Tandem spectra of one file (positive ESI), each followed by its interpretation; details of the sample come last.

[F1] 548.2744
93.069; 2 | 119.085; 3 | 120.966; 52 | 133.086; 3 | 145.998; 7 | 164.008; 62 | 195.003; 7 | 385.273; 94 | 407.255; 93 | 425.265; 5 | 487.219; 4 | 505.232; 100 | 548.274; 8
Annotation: A weak lead: LPE 22:6, C27H44NO7P, [M+Na]+. (p = 0.66). Observed at 394 s.
Peaks:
- 145.998 C2H6NNaO3P+
- 164.008 C2H8NNaO4P+
- 195.003 C3H9NaO6P+
- 385.273 C25H37O3+
- 407.255 C25H36NaO3+
- 505.232 C25H39NaO7P+ loss of C2H5N
- 548.274 C27H44NNaO7P+ (precursor)

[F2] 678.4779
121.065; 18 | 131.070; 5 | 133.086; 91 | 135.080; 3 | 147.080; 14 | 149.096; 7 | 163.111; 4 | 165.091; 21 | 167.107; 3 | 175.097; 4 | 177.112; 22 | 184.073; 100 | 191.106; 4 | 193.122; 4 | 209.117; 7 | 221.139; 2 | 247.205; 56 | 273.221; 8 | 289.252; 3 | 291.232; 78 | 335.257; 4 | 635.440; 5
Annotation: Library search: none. No formula scored well. Low-mass fragments fit 165.091 C10H13O2+, 149.096 C10H13O+, 133.086 C6H13O3+, 131.070 C6H11O3+, 121.065 C8H9O+. Commonly read as 133.086 (polyethylene glycol unit), though other structures fit. Observed at 392 s.

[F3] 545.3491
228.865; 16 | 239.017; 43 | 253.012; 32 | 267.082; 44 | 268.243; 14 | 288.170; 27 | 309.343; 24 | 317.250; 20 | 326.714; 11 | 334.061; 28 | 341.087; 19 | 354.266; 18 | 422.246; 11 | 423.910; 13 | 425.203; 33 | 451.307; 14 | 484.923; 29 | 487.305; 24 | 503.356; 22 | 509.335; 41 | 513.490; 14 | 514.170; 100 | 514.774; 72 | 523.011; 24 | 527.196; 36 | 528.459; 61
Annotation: Best ion formula, uncertain: C31H50N2O4P+. Another ion of the same compound would help confirm this. Observed at 355 s.

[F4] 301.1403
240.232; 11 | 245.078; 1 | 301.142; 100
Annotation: Ion formula C16H22NaO4+; adduct and structure open. Another ion of the same compound would help confirm this. Observed at 388 s.

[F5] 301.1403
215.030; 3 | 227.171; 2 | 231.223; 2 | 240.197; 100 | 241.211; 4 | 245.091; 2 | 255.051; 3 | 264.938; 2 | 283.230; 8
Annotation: Ion formula C16H22NaO4+; adduct and structure open. Another ion of the same compound would help confirm this. Observed at 388 s.

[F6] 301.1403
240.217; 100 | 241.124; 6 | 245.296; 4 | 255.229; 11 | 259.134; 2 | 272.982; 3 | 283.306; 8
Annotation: Ion formula C16H22NaO4+; adduct and structure open. Another ion of the same compound would help confirm this. Much of the strong signal is not assigned to this ion. Observed at 366 s.

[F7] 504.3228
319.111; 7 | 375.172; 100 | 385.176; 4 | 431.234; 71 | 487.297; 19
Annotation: Best ion formula, uncertain: C29H47NO4P+. (p = 0.59). Observed at 368 s.
Possible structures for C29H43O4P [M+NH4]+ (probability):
- CC(C)(C)c1cc2c(c(C(C)(C)C)c1)OP(=O)(O)Oc1c(cc(C(C)(C)C)cc1C(C)(C)C)C2, p=47%
- other, p=53%
Peaks:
- 375.172 C21H28O4P+
- 431.234 C25H36O4P+ loss of C4H11N
- 487.297 C29H44O4P+ loss of NH3

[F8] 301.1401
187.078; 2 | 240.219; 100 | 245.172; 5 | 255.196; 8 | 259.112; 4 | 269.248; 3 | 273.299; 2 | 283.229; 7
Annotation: Ion formula C16H22NaO4+; adduct and structure open. Another ion of the same compound would help confirm this. Observed at 353 s.

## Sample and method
Acquired on: LTQ Velos ETD
Study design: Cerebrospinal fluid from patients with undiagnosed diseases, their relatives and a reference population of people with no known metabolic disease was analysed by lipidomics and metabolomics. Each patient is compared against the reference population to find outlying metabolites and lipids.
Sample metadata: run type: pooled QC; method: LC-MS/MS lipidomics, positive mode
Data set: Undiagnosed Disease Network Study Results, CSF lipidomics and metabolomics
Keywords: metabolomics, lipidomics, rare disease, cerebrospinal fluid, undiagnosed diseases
